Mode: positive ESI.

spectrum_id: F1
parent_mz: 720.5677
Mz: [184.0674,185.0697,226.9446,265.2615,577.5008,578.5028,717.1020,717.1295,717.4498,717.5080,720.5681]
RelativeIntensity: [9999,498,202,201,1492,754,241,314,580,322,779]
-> Tentative composition C39H80N2O7P+. What was isolated is the M+1 isotope of that ion. Retention 585 s.

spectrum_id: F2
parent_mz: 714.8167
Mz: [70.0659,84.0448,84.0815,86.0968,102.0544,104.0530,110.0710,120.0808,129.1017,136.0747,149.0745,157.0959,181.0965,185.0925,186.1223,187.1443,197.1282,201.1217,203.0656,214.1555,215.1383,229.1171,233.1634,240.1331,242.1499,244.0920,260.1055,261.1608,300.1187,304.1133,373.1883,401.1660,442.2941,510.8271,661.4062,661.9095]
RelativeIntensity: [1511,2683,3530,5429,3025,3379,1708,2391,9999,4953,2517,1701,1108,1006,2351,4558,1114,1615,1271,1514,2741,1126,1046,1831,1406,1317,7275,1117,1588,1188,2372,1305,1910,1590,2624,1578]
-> Fragments with one fitting formula: 120.0808 C8H10N+, 102.0544 C4H8NO2+, 86.0968 C5H12N+, 84.0815 C5H10N+, 84.0448 C4H6NO+, 70.0659 C4H8N+. Commonly read as 120.0808 (phenylalanine immonium), 86.0968 (leucine or isoleucine immonium), 84.0815 (lysine or pipecolate immonium), though other structures fit. Retention 235 s.

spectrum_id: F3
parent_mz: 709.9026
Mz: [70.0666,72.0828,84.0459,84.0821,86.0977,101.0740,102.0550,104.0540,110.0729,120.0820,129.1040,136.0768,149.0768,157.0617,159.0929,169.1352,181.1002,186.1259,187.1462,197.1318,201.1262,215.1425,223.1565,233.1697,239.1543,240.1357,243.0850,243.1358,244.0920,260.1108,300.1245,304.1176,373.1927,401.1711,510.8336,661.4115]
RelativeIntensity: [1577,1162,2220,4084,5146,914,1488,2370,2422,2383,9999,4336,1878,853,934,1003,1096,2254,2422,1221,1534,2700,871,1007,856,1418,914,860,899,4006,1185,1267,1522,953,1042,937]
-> Fragments with one fitting formula: 102.0550 C4H8NO2+, 84.0821 C5H10N+. Commonly read as 84.0821 (lysine or pipecolate immonium), though other structures fit. Retention 237 s.

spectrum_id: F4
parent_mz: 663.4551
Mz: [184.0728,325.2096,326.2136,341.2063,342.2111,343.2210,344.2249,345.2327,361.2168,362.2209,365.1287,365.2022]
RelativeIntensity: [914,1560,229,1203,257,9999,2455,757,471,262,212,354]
label: [null,"C20H30NaO2+",null,null,null,"C20H32NaO3+",null,null,"C25H29O2+",null,null,null]
-> Tentatively Grindelic acid, CC1=CCC2C(C)(C)CCCC2(C)C12CCC(C)(CC(=O)O)O2 or a related isomer (C20H32O3, [2M+Na]+). This ion alone may not settle the call. Confidence 0.51. Retention 406 s.

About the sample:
Organism or sample type: Mus musculus
MS platform: impact
Preparation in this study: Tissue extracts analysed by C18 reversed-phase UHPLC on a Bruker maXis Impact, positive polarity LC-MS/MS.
Material: uterus
Treatment: Trichomonas colonization
Method: C18 RP-UHPLC positive maXis Impact
MassIVE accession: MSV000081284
